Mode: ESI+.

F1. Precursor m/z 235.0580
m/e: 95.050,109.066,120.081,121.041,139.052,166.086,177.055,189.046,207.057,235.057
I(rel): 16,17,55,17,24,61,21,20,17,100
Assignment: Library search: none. Formula: undetermined. Observed at 51 s.

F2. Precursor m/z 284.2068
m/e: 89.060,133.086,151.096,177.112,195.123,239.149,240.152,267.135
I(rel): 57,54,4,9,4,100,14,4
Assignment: Tentatively 3,6,9,12,15-Pentaoxaheptadecan-1-ol, CCOCCOCCOCCOCCOCCO (C12H26O6, [M+NH4]+). Likely class: Organooxygen compounds. Observed at 51 s.
Ranked candidates for C12H26O6 [M+NH4]+: 3,6,9,12,15-Pentaoxaheptadecan-1-ol, CCOCCOCCOCCOCCOCCO 0.54 | none of these 0.46

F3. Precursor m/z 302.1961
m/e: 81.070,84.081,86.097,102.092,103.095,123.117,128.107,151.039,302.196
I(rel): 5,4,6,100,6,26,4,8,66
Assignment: [M+H]+ of C15H27NO5, probably CC1(C)CC(OC(=O)CCC(=O)O)CC(C)(C)N1CCO. Observed at 51 s.
Ranked candidates for C15H27NO5 [M+H]+: CC1(C)CC(OC(=O)CCC(=O)O)CC(C)(C)N1CCO 0.71 | none of these 0.29

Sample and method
Organism or sample type: Homo sapiens
Acquired on: Q Exactive
Preparation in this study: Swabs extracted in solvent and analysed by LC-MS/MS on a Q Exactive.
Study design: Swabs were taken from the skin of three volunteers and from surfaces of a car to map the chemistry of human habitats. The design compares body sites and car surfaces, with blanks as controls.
Run details: material: skin swab
Data set: MS Group 3 through 3
